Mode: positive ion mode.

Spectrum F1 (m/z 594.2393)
70.0655 <24> = C4H8N+, 86.0966 <34> = C5H12N+, 126.0219 <81> = C2H8NO3S+, 208.0633 <26> = C7H14NO4S+, 229.1578 <19> = C16H21O+, 243.1380 <15> = C16H19O2+, 243.1741 <18> = C17H23O+, 307.2412 <27> = C23H31+, 317.2267 <17> = C24H29+, 335.2365 <62> = C24H31O+, 353.2466 <60> = C24H33O2+, 460.2519 <27>, 478.2630 <100> = C22H40NO10+ (loss of C4H4S2), 496.2739 <35> = C26H42NO6S+ (loss of H2O4S)
Annotation?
Ion C26H44NO10S2+, likely [M+H]+ of C26H43NO10S2; structure open. Class: Steroids and steroid derivatives. Estimated probability 0.87. Elutes at 3.7 min.
Candidates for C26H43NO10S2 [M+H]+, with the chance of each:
  0.08 CC(CCC(=O)NCCS(=O)(=O)O)C1CCC2C3C(OS(=O)(=O)O)CC4CC(=O)CCC4(C)C3CC(O)C12C (in silico)
  0.07 CC(CCC(=O)NCCS(=O)(=O)O)C1CCC2C3C(O)C=C4CC(OS(=O)(=O)O)CCC4(C)C3CC(O)C12C
  0.06 CC(CCC(=O)NCCS(=O)(=O)O)C1CCC2C3C(O)CC4CC(=O)CCC4(C)C3CC(OS(=O)(=O)O)C12C (in silico)
  0.79 other

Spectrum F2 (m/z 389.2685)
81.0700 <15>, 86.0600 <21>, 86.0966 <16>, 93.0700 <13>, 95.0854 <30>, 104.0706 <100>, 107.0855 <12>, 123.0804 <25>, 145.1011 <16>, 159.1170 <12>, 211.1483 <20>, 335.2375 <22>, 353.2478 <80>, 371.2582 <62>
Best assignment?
Precursor loses H2O to 371.2582, 2 H2O to 353.2478, 3 H2O to 335.2375. Fragments with one fitting formula: 159.1170 C12H15+, 145.1011 C11H13+, 123.0804 C8H11O+, 107.0855 C8H11+, 104.0706 C4H10NO2+, 95.0854 C7H11+, 93.0700 C7H9+, 86.0966 C5H12N+, 86.0600 C4H8NO+, 81.0700 C6H9+. Often a marker: 86.0966 (leucine or isoleucine immonium); isomers are possible. No confident formula. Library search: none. Elutes at 3.7 min.

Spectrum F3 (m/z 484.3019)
70.0655 <3>, 74.0966 <5> = C4H12N+, 86.0965 <5> = C5H12N+, 95.0604 <5> = C5H7N2+, 110.0713 <38> = C5H8N3+, 112.0870 <5> = C5H10N3+, 120.0809 <5> = C8H10N+, 140.0682 <79>, 156.0768 <27> = C6H10N3O2+, 158.1176 <3>, 420.2869 <7> = C23H38N3O4+ (loss of CH2O2 + H2O), 438.2969 <15> = C23H40N3O5+ (loss of CH2O2), 466.2920 <12> = C24H40N3O6+ (loss of H2O), 484.3017 <100> = precursor
What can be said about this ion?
Ion C24H42N3O7+, likely [M+H]+ of C24H41N3O7; structure open. A better scan would help confirm this. Estimated probability 0.71. Elutes at 3.5 min.

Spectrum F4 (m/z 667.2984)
70.0655 <36> = C4H8N+, 72.0811 <21> = C4H10N+, 86.0965 <57> = C5H12N+, 124.0757 <38> = C7H10NO+, 148.0760 <23> = C9H10NO+, 164.0702 <24> = C9H10NO2+, 182.0819 <26> = C9H12NO3+, 206.1174 <22> = C12H16NO2+, 271.1439 <20> = C16H19N2O2+, 303.1330 <30> = C16H19N2O4+, 327.1328 <66> = C18H19N2O4+, 341.1477 <32> = C16H23NO7+•, 367.1295 <12> = C20H19N2O5+, 466.2332 <100> = C26H32N3O5+
Identity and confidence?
Ion formula probably C34H43N4O10+. A better scan would help confirm this. Estimated probability 0.66. Elutes at 3.5 min.
Candidates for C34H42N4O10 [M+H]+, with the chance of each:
  0.07 Cc1c(C=O)[nH]c(Cc2[nH]c3c(c2C)C(=O)C(C(=O)O)C3c2[nH]c(CC3NC(=O)C(C(O)CO)C3C)c(C)c2CCC(=O)O)c1CCO (in silico)
  0.03 COC(=O)C1C(=O)C2=C(C)C(CC3NC(=O)C(C)=C3CCO)=NC2C1c1[nH]c(CC2NC(=O)C(C(O)CO)=C2C)c(C)c1CCC(=O)O
  0.90 other

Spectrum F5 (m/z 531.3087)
70.0653 <19> = C4H8N+, 86.0964 <26> = C5H12N+, 120.0809 <43> = C8H10N+, 126.0217 <52> = C2H8NO3S+, 208.0637 <29> = C7H14NO4S+, 227.1430 <21> = C16H19O+, 235.1482 <25>, 253.1580 <22>, 317.2256 <28>, 335.2358 <91>, 353.2455 <19> = C16H37N2O4S+ (loss of C10H10O3), 460.2530 <54> = C26H38NO4S+ (loss of H9NO3), 478.2626 <100> = C26H40NO5S+ (loss of 2 H2O + NH3), 514.2811 <18> = C26H44NO7S+ (loss of NH3)
Identity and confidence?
Tentatively 7-oxo-taurodeoxycholate, CC(CCC(=O)NCCS(=O)(=O)O)C1CCC2C3C(=O)CC4CC(O)CCC4(C)C3CC(O)C12C or a related isomer (C26H43NO7S, [M+NH4]+). Estimated probability 0.50. Elutes at 3.8 min.
Candidates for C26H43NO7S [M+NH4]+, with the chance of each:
  0.39 7-oxo-taurodeoxycholate, CC(CCC(=O)NCCS(=O)(=O)O)C1CCC2C3C(=O)CC4CC(O)CCC4(C)C3CC(O)C12C
  0.61 other

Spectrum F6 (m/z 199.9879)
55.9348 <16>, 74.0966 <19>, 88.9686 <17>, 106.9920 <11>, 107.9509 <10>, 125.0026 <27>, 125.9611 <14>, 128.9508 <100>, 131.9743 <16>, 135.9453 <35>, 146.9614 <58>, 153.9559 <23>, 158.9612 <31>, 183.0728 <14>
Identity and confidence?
Reads as inorganic or metal-containing ion. Estimated probability 0.80. Elutes at 3.5 min.

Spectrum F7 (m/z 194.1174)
58.0656 <17> = C3H8N+ (loss of C8H8O2), 79.0544 <1>, 81.0700 <2> = C6H9+ (loss of C5H7NO2), 93.0699 <2>, 107.0490 <2> = C7H7O+ (loss of C4H9NO), 111.9679 <2>, 116.9678 <1>, 133.1009 <2>, 135.0440 <52> = C8H7O2+ (loss of C3H9N), 135.1163 <1>, 136.0472 <2>, 141.9702 <1>, 170.9728 <2>, 194.1175 <100> = precursor
Annotation?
Tentatively (4-carboxyphenyl)methyl-trimethylazanium, C[N+](C)(C)Cc1ccc(C(=O)O)cc1 or a related isomer (C11H16NO2, [M]+). Estimated probability 0.52. Elutes at 3.5 min.
Candidates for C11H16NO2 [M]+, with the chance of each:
  0.34 (4-carboxyphenyl)methyl-trimethylazanium, C[N+](C)(C)Cc1ccc(C(=O)O)cc1
  0.06 (3-carboxyphenyl)methyl-trimethylazanium, C[N+](C)(C)Cc1cccc(C(=O)O)c1
  0.60 other

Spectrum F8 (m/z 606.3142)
72.0810 <95> = C4H10N+, 86.0965 <34> = C5H12N+, 107.0491 <11> = C7H7O+, 120.0807 <59> = C8H10N+, 201.1233 <13> = C9H17N2O3+, 206.1175 <100> = C12H16NO2+, 219.1490 <12> = C13H19N2O+, 222.1120 <13> = C12H16NO3+, 229.1182 <30> = C10H17N2O4+, 277.1905 <41> = C16H25N2O2+, 279.1696 <24> = C15H23N2O3+, 328.1859 <20> = C15H26N3O5+, 424.2592 <34> = C25H34N3O3+ (loss of C4H10N2O6), 442.2713 <12>
Best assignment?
Ion formula probably C29H44N5O9+. Estimated probability 0.69. Elutes at 3.7 min.

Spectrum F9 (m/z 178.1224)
58.0656 <20> = C3H8N+ (loss of C8H8O), 59.0735 <2>, 88.0215 <7>, 91.0543 <18> = C7H7+ (loss of C4H9NO), 119.0491 <53> = C8H7O+ (loss of C3H9N), 128.9509 <5>, 131.9740 <2>, 132.9589 <1>, 146.9612 <1>, 155.9747 <7>, 166.0278 <2>, 172.9527 <1>, 175.0344 <8>, 178.1226 <100> = precursor
What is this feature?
Ion formula C11H16NO+; adduct and structure open. A better scan would help confirm this. Estimated probability 0.98. Elutes at 3.7 min.
Candidates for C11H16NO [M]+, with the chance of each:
  0.30 (2-formylphenyl)methyl-trimethylazanium, C[N+](C)(C)Cc1ccccc1C=O
  0.25 (3-formylphenyl)methyl-trimethylazanium, C[N+](C)(C)Cc1cccc(C=O)c1
  0.09 trimethyl(phenacyl)azanium, C[N+](C)(C)CC(=O)c1ccccc1
  0.07 (4-formylphenyl)methyl-trimethylazanium, C[N+](C)(C)Cc1ccc(C=O)cc1
  0.29 other

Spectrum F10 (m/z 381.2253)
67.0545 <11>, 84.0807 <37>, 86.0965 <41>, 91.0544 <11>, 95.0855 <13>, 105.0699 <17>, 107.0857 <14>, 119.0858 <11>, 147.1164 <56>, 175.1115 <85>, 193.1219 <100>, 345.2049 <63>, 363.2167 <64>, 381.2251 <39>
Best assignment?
Precursor loses 2 H2O to 345.2049. Fragments with one fitting formula: 147.1164 C11H15+, 119.0858 C9H11+, 107.0857 C8H11+, 105.0699 C8H9+, 95.0855 C7H11+, 91.0544 C7H7+, 86.0965 C5H12N+, 84.0807 C5H10N+, 67.0545 C5H7+. Often a marker: 86.0965 (leucine or isoleucine immonium), 84.0807 (lysine or pipecolate immonium); isomers are possible. No confident formula. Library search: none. Elutes at 3.7 min.

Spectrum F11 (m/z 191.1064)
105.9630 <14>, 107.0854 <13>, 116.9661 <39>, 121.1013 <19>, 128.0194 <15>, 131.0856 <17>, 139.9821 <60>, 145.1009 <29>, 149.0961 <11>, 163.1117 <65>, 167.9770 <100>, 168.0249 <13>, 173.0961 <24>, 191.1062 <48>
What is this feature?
Ion formula probably C12H15O2+. Some main peaks are unassigned, so the spectrum may be mixed. Elutes at 3.5 min.

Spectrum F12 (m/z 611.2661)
126.0219 <44> = C2H8NO3S+, 208.0638 <31> = C7H14NO4S+, 227.1433 <15> = C16H19O+, 235.1484 <15>, 253.1585 <14>, 317.2258 <23>, 335.2366 <96>, 336.2393 <13>, 353.2481 <15>, 460.2515 <62>, 478.2623 <100>, 479.2655 <16>, 496.2720 <15>, 514.2833 <31> = C26H44NO7S+ (loss of H3NO3S)
What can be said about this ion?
Ion C26H47N2O10S2+, likely [M+NH4]+ of C26H43NO10S2; structure open. Estimated probability 0.84. Elutes at 3.8 min.

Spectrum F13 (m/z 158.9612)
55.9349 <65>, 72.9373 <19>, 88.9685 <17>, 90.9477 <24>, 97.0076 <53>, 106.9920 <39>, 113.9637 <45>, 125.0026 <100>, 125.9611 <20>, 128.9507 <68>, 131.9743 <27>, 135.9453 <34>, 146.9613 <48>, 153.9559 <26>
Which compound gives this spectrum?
Reads as inorganic or metal-containing ion. Estimated probability 0.80. Elutes at 3.6 min.

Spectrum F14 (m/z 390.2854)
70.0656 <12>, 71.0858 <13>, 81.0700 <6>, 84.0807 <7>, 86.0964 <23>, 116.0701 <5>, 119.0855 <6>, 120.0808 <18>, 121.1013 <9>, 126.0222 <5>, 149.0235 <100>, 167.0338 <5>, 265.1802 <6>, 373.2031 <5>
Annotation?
Fragments with one fitting formula: 121.1013 C9H13+, 120.0808 C8H10N+, 119.0855 C9H11+, 116.0701 C5H10NO2+, 86.0964 C5H12N+, 84.0807 C5H10N+, 81.0700 C6H9+, 71.0858 C5H11+, 70.0656 C4H8N+. Often a marker: 120.0808 (phenylalanine immonium), 86.0964 (leucine or isoleucine immonium); isomers are possible. No confident formula. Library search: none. Elutes at 3.5 min.

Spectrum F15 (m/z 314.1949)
81.0699 <9> = C6H9+, 86.0598 <12> = C4H8NO+, 95.0853 <10> = C7H11+, 105.0334 <12> = C7H5O+, 107.0489 <10> = C7H7O+, 123.0443 <12> = C7H7O2+ (loss of C9H21NO3), 143.1062 <8> = C8H15O2+ (loss of C8H13NO3), 149.0600 <100> = C9H9O2+ (loss of C7H19NO3), 198.1126 <59> = C10H16NO3+ (loss of C6H12O2), 216.1233 <38> = C10H18NO4+ (loss of C6H10O), 255.0646 <24>, 269.1912 <9>, 296.1116 <10>, 297.0744 <9>
What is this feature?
Ion formula C16H28NO5+; adduct and structure open. A better scan would help confirm this. Estimated probability 0.91. Elutes at 3.8 min.

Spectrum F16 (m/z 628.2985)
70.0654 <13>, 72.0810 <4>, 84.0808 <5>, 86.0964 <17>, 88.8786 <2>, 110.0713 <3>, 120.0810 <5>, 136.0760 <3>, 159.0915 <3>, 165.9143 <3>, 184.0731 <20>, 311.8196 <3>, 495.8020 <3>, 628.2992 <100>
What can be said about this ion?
Fragments with one fitting formula: 159.0915 C10H11N2+, 136.0760 C8H10NO+, 120.0810 C8H10N+, 110.0713 C5H8N3+, 86.0964 C5H12N+, 84.0808 C5H10N+, 72.0810 C4H10N+, 70.0654 C4H8N+. Often a marker: 120.0810 (phenylalanine immonium), 110.0713 (histidine immonium), 84.0808 (lysine or pipecolate immonium); isomers are possible. Ranked ion formulas (unconfirmed): C34H43N3NaO7+ (score 0.21, explains 75%). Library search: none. Elutes at 3.7 min.

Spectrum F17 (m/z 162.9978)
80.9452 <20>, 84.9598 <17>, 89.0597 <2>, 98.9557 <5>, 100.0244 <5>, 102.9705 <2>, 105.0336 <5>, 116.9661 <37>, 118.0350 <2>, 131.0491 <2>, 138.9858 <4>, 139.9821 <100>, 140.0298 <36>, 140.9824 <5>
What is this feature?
Reads as inorganic or metal-containing ion. Estimated probability 0.80. Elutes at 3.7 min.

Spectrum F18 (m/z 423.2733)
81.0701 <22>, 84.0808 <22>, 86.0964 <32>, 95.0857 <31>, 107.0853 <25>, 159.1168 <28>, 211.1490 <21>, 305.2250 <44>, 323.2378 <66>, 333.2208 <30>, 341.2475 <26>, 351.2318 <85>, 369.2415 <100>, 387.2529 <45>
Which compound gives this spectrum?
Precursor loses 2 H2O to 387.2529, 3 H2O to 369.2415. Fragments with one fitting formula: 159.1168 C12H15+, 107.0853 C8H11+, 95.0857 C7H11+, 86.0964 C5H12N+, 84.0808 C5H10N+, 81.0701 C6H9+. Often a marker: 86.0964 (leucine or isoleucine immonium), 84.0808 (lysine or pipecolate immonium); isomers are possible. No confident formula. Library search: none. Elutes at 3.8 min.

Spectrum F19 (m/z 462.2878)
56.0500 <12> = C3H6N+, 70.0655 <10> = C4H8N+, 81.0702 <4>, 84.0809 <10> = C5H10N+, 86.0965 <27> = C5H12N+, 102.0547 <6> = C4H8NO2+, 104.0528 <35> = C4H10NS+, 110.0710 <5>, 116.0703 <5> = C5H10NO2+, 120.0806 <11> = C8H10N+, 126.0220 <5> = C2H8NO3S+, 133.0317 <43> = C5H9O2S+, 150.0584 <100> = C5H12NO2S+, 152.0474 <18> = C8H8O3+•
Which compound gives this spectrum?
Ion formula probably C23H44NO6S+. A better scan would help confirm this. Estimated probability 0.70. Elutes at 3.6 min.

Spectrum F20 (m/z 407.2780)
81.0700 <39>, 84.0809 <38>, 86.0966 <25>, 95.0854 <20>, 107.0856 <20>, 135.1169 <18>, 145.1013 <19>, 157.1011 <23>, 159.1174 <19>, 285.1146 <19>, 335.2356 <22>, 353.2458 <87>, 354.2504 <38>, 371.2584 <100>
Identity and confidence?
Precursor loses 2 H2O to 371.2584, 3 H2O to 353.2458. Fragments with one fitting formula: 159.1174 C12H15+, 157.1011 C12H13+, 145.1013 C11H13+, 135.1169 C10H15+, 107.0856 C8H11+, 95.0854 C7H11+, 86.0966 C5H12N+, 84.0809 C5H10N+, 81.0700 C6H9+. Often a marker: 86.0966 (leucine or isoleucine immonium), 84.0809 (lysine or pipecolate immonium); isomers are possible. No confident formula. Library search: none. Elutes at 3.7 min.

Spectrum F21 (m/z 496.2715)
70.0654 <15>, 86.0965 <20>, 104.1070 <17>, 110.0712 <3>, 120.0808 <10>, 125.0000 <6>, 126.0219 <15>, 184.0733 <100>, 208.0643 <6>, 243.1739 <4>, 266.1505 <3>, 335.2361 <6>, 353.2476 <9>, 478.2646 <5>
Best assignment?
Fragments with one fitting formula: 120.0808 C8H10N+, 104.1070 C5H14NO+, 86.0965 C5H12N+, 70.0654 C4H8N+. Often a marker: 104.1070 (choline); isomers are possible. No confident formula. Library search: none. Elutes at 3.7 min.

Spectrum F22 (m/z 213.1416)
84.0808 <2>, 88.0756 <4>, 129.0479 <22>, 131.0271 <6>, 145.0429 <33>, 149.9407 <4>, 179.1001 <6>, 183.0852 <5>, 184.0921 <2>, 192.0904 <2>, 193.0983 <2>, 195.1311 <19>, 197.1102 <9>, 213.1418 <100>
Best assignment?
Precursor loses H2O to 195.1311. Fragments with one fitting formula: 84.0808 C5H10N+. No confident formula. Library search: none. Elutes at 3.6 min.

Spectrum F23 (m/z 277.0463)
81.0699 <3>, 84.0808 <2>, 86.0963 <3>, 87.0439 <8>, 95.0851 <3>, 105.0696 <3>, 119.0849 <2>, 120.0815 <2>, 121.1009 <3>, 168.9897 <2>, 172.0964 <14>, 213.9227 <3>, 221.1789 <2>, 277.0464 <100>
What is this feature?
Fragments with one fitting formula: 121.1009 C9H13+, 119.0849 C9H11+, 105.0696 C8H9+, 95.0851 C7H11+, 87.0439 C4H7O2+, 81.0699 C6H9+. No confident formula. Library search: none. Elutes at 3.7 min.

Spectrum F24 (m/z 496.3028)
86.0965 <16> = C5H12N+, 104.1069 <26> = C5H14NO+, 124.9998 <5> = C2H6O4P+, 126.0219 <23>, 184.0732 <100> = C5H15NO4P+, 208.0639 <4>, 225.1634 <4>, 229.1592 <4> = C16H21O+, 243.1742 <6> = C17H23O+, 327.1329 <5>, 335.2370 <8>, 353.2474 <10>, 478.2646 <7>, 496.3036 <5> = precursor
Identity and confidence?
Probably PC 15:0, C23H46NO8P, as [M+H]+. Estimated probability 0.74. Elutes at 3.7 min.

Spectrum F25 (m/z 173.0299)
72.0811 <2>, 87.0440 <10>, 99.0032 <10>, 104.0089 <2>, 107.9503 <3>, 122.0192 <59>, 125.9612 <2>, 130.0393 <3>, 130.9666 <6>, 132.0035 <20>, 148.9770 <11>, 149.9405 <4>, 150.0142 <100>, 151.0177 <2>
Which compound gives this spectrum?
Reads as inorganic or metal-containing ion. A better scan would help confirm this. Estimated probability 0.78. Elutes at 3.6 min.

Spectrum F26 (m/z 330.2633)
57.0704 <50> = C4H9+, 71.0858 <44> = C5H11+, 81.0699 <45> = C6H9+, 82.0652 <54> = C5H8N+, 84.0809 <54> = C5H10N+, 95.0854 <43> = C7H11+, 97.1013 <47> = C7H13+, 107.0856 <69> = C8H11+, 109.1012 <45> = C8H13+, 121.1012 <43> = C9H13+, 125.0959 <56> = C8H13O+, 177.0547 <64>, 189.1116 <52> = C9H17O4+ (loss of C9H19N), 294.2436 <100> = C18H32NO2+ (loss of 2 H2O)
Annotation?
Ion C18H36NO4+, likely [M+H]+ of C18H35NO4; structure open. Estimated probability 0.82. Elutes at 3.8 min.

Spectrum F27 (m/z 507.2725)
60.0812 <23> = C3H10N+, 70.0654 <12> = C4H8N+, 85.0285 <54> = C4H5O2+, 86.0963 <16> = C5H12N+, 95.0851 <13> = C7H11+, 119.0855 <26> = C9H11+, 126.0219 <53> = C2H8NO3S+, 144.1019 <22> = C7H14NO2+, 175.1478 <16> = C13H19+, 185.1326 <18> = C14H17+, 203.1433 <28> = C14H19O+, 221.1533 <37> = C14H21O2+, 382.2585 <54> = C21H36NO5+ (loss of C2H7NO3S), 507.2730 <100> = precursor
What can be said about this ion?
Ion C23H43N2O8S+, likely [M+H]+ of C23H42N2O8S; structure open. Estimated probability 0.76. Elutes at 3.7 min.
Candidates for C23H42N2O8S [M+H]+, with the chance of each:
  0.11 C[N+](C)(C)CC(CC(=O)[O-])OC(=O)CCCCCCCC=CCCCC(=O)NCCS(=O)(=O)O (in silico)
  0.89 other

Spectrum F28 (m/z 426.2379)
70.0654 <1>, 86.0965 <45> = C5H12N+, 120.0808 <100> = C8H10N+, 121.0842 <3>, 166.0864 <4> = C9H12NO2+, 233.1648 <40> = C14H21N2O+ (loss of C10H11NO3), 234.1679 <3>, 261.1595 <10> = C15H21N2O2+ (loss of C9H11NO2), 267.1490 <4> = C17H19N2O+ (loss of C7H13NO3), 279.1696 <4> = C15H23N2O3+ (loss of C9H9NO), 295.1446 <1>
What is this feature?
Tentatively Leu-Phe-Phe, CC(C)CC(N)C(=O)NC(Cc1ccccc1)C(=O)NC(Cc1ccccc1)C(=O)O or a related isomer (C24H31N3O4, [M+H]+). Estimated probability 0.53. Elutes at 3.6 min.
Candidates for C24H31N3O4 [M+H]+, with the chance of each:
  0.25 Phe-Leu-Phe, CC(C)CC(NC(=O)C(N)Cc1ccccc1)C(=O)NC(Cc1ccccc1)C(=O)O
  0.14 Leu-Phe-Phe, CC(C)CC(N)C(=O)NC(Cc1ccccc1)C(=O)NC(Cc1ccccc1)C(=O)O
  0.04 Phe-Phe-Leu, CC(C)CC(NC(=O)C(Cc1ccccc1)NC(=O)C(N)Cc1ccccc1)C(=O)O
  0.03 Phe-Ile-Phe, CCC(C)C(NC(=O)C(N)Cc1ccccc1)C(=O)NC(Cc1ccccc1)C(=O)O
  0.54 other

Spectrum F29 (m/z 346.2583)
60.0448 <100>, 99.0805 <4> = C6H11O+, 109.1010 <5> = C8H13+, 139.1122 <5> = C9H15O+, 142.1229 <7>, 152.0346 <8>, 160.1331 <10> = C8H18NO2+ (loss of C10H18O3), 173.1175 <10> = C9H17O3+ (loss of C9H19NO2), 180.1021 <4>, 196.1338 <6>, 211.1334 <5>, 232.1554 <4>, 275.2007 <5> = C18H27O2+ (loss of H9NO3), 346.2614 <14> = precursor
Annotation?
Ion formula C18H36NO5+; adduct and structure open. A better scan would help confirm this. Estimated probability 0.94. Elutes at 3.8 min.

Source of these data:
Species: Mus musculus
Acquired on: Q Exactive
Preparation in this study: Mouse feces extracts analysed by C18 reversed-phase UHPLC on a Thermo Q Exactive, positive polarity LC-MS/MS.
Medium: normal chow diet
Material: feces
Genotype: wild type
Title: SEED - Fpr1
